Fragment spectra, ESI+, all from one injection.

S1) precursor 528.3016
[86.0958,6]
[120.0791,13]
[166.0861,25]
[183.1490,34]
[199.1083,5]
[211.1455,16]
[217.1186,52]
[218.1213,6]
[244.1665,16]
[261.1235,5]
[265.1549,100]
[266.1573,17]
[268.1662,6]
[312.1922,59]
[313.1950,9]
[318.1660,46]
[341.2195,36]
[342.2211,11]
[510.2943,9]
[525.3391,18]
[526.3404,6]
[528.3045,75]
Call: Small ions: 166.0861 C9H12NO2+, 86.0958 C5H12N+. RT = 1.4 min

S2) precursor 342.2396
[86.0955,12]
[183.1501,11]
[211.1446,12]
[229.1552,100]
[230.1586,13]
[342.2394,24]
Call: The ion is C17H32N3O4+. A better scan would help confirm this. RT = 2.4 min

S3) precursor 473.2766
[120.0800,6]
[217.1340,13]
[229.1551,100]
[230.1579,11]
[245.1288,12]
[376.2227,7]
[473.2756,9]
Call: The ion is C25H37N4O5+. A better scan would help confirm this. RT = 2.6 min

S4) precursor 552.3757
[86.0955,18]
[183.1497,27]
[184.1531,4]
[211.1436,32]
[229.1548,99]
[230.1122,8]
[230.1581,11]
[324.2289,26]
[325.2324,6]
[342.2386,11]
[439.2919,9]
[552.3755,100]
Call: C28H50N5O6+; most likely C28H49N5O6 as [M+H]+. No structure assigned. RT = 2.8 min

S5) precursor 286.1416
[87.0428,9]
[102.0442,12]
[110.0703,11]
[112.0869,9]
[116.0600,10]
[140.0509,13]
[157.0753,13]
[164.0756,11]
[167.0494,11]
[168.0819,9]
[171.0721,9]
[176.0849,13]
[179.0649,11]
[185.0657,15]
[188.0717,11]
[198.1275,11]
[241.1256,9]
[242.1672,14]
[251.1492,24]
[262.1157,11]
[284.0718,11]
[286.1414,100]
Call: The ion is C15H21NNaO3+. Another ion of the same compound would help confirm this. RT = 3.3 min

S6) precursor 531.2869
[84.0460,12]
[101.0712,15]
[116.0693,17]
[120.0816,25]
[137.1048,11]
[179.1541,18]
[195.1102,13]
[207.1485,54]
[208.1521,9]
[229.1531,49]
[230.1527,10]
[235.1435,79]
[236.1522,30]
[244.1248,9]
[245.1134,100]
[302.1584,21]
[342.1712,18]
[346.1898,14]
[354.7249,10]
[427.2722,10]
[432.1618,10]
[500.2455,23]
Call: Unassigned. RT = 3.5 min

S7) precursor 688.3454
[86.0950,12]
[116.0690,15]
[183.1513,32]
[211.1434,53] C11H19N2O2+
[229.1561,16] C14H19N3+•
[250.0592,13] C14H8N3O2+
[268.0721,62] C16H12O4+•
[310.0893,8]
[326.2051,100]
[327.2137,14]
[328.2192,9]
[335.1466,60]
[336.1471,17]
[337.0378,7]
[344.1767,8]
[363.1438,22] C20H19N4O3+
[364.1463,19]
[460.1949,33] C25H26N5O4+
[461.2011,11]
[573.2702,14]
[574.2812,9]
[686.6511,7]
Call: Tentative composition C36H46N7O7+. (p = 0.51). RT = 3.8 min

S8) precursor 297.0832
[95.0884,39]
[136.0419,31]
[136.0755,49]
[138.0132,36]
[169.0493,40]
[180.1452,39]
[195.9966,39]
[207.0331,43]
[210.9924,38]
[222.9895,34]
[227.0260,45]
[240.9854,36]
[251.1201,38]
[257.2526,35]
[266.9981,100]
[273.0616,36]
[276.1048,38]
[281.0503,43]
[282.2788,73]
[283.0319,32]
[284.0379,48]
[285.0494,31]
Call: Small ions: 169.0493 C8H9O4+, 136.0755 C8H10NO+. RT = 4.2 min

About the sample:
Species named by the depositors: Escherichia coli
Acquired on: maXis 4G
Preparation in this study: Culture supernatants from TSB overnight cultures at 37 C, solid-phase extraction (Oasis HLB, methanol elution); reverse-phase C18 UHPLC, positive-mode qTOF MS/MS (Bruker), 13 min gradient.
Material: culture supernatant
Medium: tryptic soy broth
Extract: solid-phase extraction, methanol eluate
Dataset: AMG Bloom Attack
